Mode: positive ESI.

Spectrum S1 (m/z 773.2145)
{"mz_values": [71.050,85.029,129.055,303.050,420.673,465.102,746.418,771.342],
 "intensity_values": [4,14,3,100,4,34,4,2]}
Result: C33H41O21+; most likely C33H40O21 as [M+H]+. No structure assigned. Class: Flavonoids. Confidence 1.00. Retention time: 3.9 min.
Chance of each structure for C33H40O21 [M+H]+: CC1OC(OC2C(Oc3c(-c4ccc(O)c(O)c4)oc4cc(OC5OC(CO)C(O)C(O)C5O)cc(O)c4c3=O)OC(CO)C(O)C2O)C(O)C(O)C1O: 0.08; CC1OC(OCC2OC(Oc3c(-c4ccc(O)cc4)oc4cc(O)c(OC5OC(CO)C(O)C(O)C5O)c(O)c4c3=O)C(O)C(O)C2O)C(O)C(O)C1O: 0.04; CC1OC(OCC2OC(Oc3cc(O)c4c(=O)c(OC5OC(CO)C(O)C(O)C5O)c(-c5ccc(O)c(O)c5)oc4c3)C(O)C(O)C2O)C(O)C(O)C1O: 0.03; something else: 0.85
Peak assignments: 465.102 C21H21O12+; 303.050 C15H11O7+; 85.029 C4H5O2+

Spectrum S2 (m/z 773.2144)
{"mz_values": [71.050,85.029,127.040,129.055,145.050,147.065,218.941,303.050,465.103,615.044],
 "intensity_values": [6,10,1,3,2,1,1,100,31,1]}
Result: C33H41O21+; most likely C33H40O21 as [M+H]+. No structure assigned. Class: Flavonoids. Confidence 1.00. Retention time: 3.9 min.
Chance of each structure for C33H40O21 [M+H]+: CC1OC(OC2C(Oc3c(-c4ccc(O)c(O)c4)oc4cc(OC5OC(CO)C(O)C(O)C5O)cc(O)c4c3=O)OC(CO)C(O)C2O)C(O)C(O)C1O: 0.08; CC1OC(OCC2OC(Oc3c(-c4ccc(O)cc4)oc4cc(O)c(OC5OC(CO)C(O)C(O)C5O)c(O)c4c3=O)C(O)C(O)C2O)C(O)C(O)C1O: 0.04; CC1OC(OCC2OC(Oc3cc(O)c4c(=O)c(OC5OC(CO)C(O)C(O)C5O)c(-c5ccc(O)c(O)c5)oc4c3)C(O)C(O)C2O)C(O)C(O)C1O: 0.03; something else: 0.85
Peak assignments: 465.103 C21H21O12+; 303.050 C15H11O7+; 85.029 C4H5O2+; 71.050 C4H7O+

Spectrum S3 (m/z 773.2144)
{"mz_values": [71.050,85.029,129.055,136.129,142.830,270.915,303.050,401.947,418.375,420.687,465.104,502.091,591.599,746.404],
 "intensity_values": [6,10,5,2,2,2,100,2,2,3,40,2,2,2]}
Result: C33H41O21+; most likely C33H40O21 as [M+H]+. No structure assigned. Confidence 1.00. Retention time: 4.0 min.
Chance of each structure for C33H40O21 [M+H]+: CC1OC(OC2C(Oc3c(-c4ccc(O)c(O)c4)oc4cc(OC5OC(CO)C(O)C(O)C5O)cc(O)c4c3=O)OC(CO)C(O)C2O)C(O)C(O)C1O: 0.08; CC1OC(OCC2OC(Oc3c(-c4ccc(O)cc4)oc4cc(O)c(OC5OC(CO)C(O)C(O)C5O)c(O)c4c3=O)C(O)C(O)C2O)C(O)C(O)C1O: 0.04; CC1OC(OCC2OC(Oc3cc(O)c4c(=O)c(OC5OC(CO)C(O)C(O)C5O)c(-c5ccc(O)c(O)c5)oc4c3)C(O)C(O)C2O)C(O)C(O)C1O: 0.03; something else: 0.85
Peak assignments: 465.104 C21H21O12+; 303.050 C15H11O7+; 129.055 C6H9O3+; 85.029 C4H5O2+; 71.050 C4H7O+

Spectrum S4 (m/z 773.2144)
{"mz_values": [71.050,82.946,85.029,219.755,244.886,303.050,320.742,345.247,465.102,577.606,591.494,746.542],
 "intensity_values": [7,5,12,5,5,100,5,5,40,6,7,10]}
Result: The ion is C33H41O21+. Class: Flavonoids. A better scan would help confirm this. Confidence 0.98. Retention time: 4.0 min.
Peak assignments: 465.102 C21H21O12+; 303.050 C15H11O7+; 85.029 C4H5O2+

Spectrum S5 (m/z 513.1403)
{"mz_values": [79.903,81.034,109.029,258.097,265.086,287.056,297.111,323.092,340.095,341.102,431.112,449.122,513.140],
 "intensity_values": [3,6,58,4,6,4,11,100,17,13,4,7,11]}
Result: Best ion formula, uncertain: C26H25O11+. Confidence 0.51. Retention time: 4.5 min.
Peak assignments: 513.140 C26H25O11+ precursor; 449.122 C25H21O8+ (CH2O2 + H2O lost); 431.112 C25H19O7+ (CH6O4 lost); 341.102 C19H17O6+ (C7H8O5 lost); 340.095 C19H16O6+•; 323.092 C19H15O5+ (C7H10O6 lost); 297.111 C18H17O4+; 265.086 C17H13O3+; 109.029 C6H5O2+; 81.034 C5H5O+

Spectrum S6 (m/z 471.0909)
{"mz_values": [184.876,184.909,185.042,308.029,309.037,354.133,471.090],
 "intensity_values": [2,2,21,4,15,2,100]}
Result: Likely Kaempferol-3-O-glucoside, O=c1c(OC2OC(CO)C(O)C(O)C2O)c(-c2ccc(O)cc2)oc2cc(O)cc(O)c12 or a close isomer (C21H20O11, [M+Na]+). Class: Flavonoids. Confidence 0.80. Retention time: 4.7 min.
Chance of each structure for C21H20O11 [M+Na]+: Kaempferol-3-O-glucoside, O=c1c(OC2OC(CO)C(O)C(O)C2O)c(-c2ccc(O)cc2)oc2cc(O)cc(O)c12: 0.80; kaempferol 3-O-glucofuranoside, O=c1c(OC2OC(C(O)CO)C(O)C2O)c(-c2ccc(O)cc2)oc2cc(O)cc(O)c12: 0.04; something else: 0.16
Peak assignments: 471.090 C21H20NaO11+ precursor; 309.037 C15H10NaO6+ (C6H10O5 lost); 308.029 C15H9NaO6+•; 185.042 C6H10NaO5+

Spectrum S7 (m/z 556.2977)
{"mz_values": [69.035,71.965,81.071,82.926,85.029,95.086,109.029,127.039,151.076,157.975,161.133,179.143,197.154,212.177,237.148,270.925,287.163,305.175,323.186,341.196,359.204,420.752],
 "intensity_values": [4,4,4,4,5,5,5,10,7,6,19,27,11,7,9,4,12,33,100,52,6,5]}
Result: C24H46NO13+; most likely C24H42O13 as [M+NH4]+. No structure assigned. Much of the strong signal is not assigned to this ion. Retention time: 4.7 min.

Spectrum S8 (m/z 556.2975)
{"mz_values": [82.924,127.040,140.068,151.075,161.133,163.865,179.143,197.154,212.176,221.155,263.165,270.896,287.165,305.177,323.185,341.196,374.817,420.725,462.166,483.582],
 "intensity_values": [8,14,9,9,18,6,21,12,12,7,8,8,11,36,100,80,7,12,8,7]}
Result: The ion is C24H46NO13+. A better scan would help confirm this. Much of the strong signal is not assigned to this ion. Retention time: 4.8 min.

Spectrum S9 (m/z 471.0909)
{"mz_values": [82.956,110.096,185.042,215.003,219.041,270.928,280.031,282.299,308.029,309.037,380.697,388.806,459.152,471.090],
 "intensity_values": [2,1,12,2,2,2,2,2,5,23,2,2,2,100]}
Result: Likely Kaempferol-3-O-glucoside, O=c1c(OC2OC(CO)C(O)C(O)C2O)c(-c2ccc(O)cc2)oc2cc(O)cc(O)c12 or a close isomer (C21H20O11, [M+Na]+). Class: Flavonoids. Confidence 0.78. Retention time: 4.8 min.
Chance of each structure for C21H20O11 [M+Na]+: Kaempferol-3-O-glucoside, O=c1c(OC2OC(CO)C(O)C(O)C2O)c(-c2ccc(O)cc2)oc2cc(O)cc(O)c12: 0.78; kaempferol 3-O-glucofuranoside, O=c1c(OC2OC(C(O)CO)C(O)C2O)c(-c2ccc(O)cc2)oc2cc(O)cc(O)c12: 0.04; something else: 0.18
Peak assignments: 471.090 C21H20NaO11+ precursor; 309.037 C15H10NaO6+ (C6H10O5 lost); 308.029 C15H9NaO6+•; 219.041 C13H8NaO2+; 215.003 C4H7O10+; 185.042 C6H10NaO5+

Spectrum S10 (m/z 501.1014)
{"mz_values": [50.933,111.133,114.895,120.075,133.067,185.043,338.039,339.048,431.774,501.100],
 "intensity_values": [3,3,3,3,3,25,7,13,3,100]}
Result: [M+Na]+ of C22H22O12; a weak lead is Isorhamnetin-3-O-glucoside, COc1cc(-c2oc3cc(O)cc(O)c3c(=O)c2OC2OC(CO)C(O)C(O)C2O)ccc1O or something close to it. Class: Flavonoids. Confidence 0.62. Retention time: 4.8 min.
Chance of each structure for C22H22O12 [M+Na]+: Isorhamnetin-3-O-glucoside, COc1cc(-c2oc3cc(O)cc(O)c3c(=O)c2OC2OC(CO)C(O)C(O)C2O)ccc1O: 0.62; Rhamnetin 3-galactoside, COc1cc(O)c2c(=O)c(OC3OC(CO)C(O)C(O)C3O)c(-c3ccc(O)c(O)c3)oc2c1: 0.20; something else: 0.18
Peak assignments: 501.100 C22H22NaO12+ precursor; 339.048 C16H12NaO7+ (C6H10O5 lost); 338.039 C16H11NaO7+•; 185.043 C6H10NaO5+

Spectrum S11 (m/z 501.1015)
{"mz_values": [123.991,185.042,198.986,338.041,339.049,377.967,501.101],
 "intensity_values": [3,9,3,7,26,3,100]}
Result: [M+Na]+ of C22H22O12; a weak lead is Isorhamnetin-3-O-glucoside, COc1cc(-c2oc3cc(O)cc(O)c3c(=O)c2OC2OC(CO)C(O)C(O)C2O)ccc1O or something close to it. Class: Flavonoids. Confidence 0.63. Retention time: 4.8 min.
Chance of each structure for C22H22O12 [M+Na]+: Isorhamnetin-3-O-glucoside, COc1cc(-c2oc3cc(O)cc(O)c3c(=O)c2OC2OC(CO)C(O)C(O)C2O)ccc1O: 0.63; Rhamnetin 3-galactoside, COc1cc(O)c2c(=O)c(OC3OC(CO)C(O)C(O)C3O)c(-c3ccc(O)c(O)c3)oc2c1: 0.20; something else: 0.17
Peak assignments: 501.101 C22H22NaO12+ precursor; 338.041 C16H11NaO7+•; 198.986 C5H4NaO7+; 185.042 C6H10NaO5+

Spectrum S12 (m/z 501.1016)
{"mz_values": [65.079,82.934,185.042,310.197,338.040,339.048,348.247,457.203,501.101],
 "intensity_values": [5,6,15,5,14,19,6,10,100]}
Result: Likely Isorhamnetin-3-O-glucoside, COc1cc(-c2oc3cc(O)cc(O)c3c(=O)c2OC2OC(CO)C(O)C(O)C2O)ccc1O or a close isomer (C22H22O12, [M+Na]+). A better scan would help confirm this. Confidence 0.80. Retention time: 4.8 min.
Chance of each structure for C22H22O12 [M+Na]+: Isorhamnetin-3-O-glucoside, COc1cc(-c2oc3cc(O)cc(O)c3c(=O)c2OC2OC(CO)C(O)C(O)C2O)ccc1O: 0.39; Rhamnetin 3-galactoside, COc1cc(O)c2c(=O)c(OC3OC(CO)C(O)C(O)C3O)c(-c3ccc(O)c(O)c3)oc2c1: 0.31; something else: 0.30
Peak assignments: 501.101 C22H22NaO12+ precursor; 339.048 C16H12NaO7+ (C6H10O5 lost); 338.040 C16H11NaO7+•; 185.042 C6H10NaO5+

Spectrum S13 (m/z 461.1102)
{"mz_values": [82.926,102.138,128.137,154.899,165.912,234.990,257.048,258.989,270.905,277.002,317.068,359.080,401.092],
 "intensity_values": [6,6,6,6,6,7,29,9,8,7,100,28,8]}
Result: Best ion formula, uncertain: C22H21O11+. A better scan would help confirm this. Retention time: 5.0 min.

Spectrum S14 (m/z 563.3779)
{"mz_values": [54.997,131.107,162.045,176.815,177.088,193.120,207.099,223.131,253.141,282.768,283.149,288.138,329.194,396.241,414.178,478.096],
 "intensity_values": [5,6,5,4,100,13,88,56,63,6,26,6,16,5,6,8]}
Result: Low-mass fragments fit 131.107 C7H15O2+. Ranked ion formulas (unconfirmed): C27H56NaO10+ 0.28. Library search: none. Retention time: 5.3 min.

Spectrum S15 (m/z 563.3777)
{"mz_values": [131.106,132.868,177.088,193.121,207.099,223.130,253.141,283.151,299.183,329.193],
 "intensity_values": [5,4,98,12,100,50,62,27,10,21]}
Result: Ranked ion formulas (unconfirmed): C27H56NaO10+ 0.27. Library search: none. Retention time: 5.4 min.

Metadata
Species: Lolium multiflorum
Instrument: Orbitrap Fusion
Material: leaf
Setting: botanical garden, adult live plants
Data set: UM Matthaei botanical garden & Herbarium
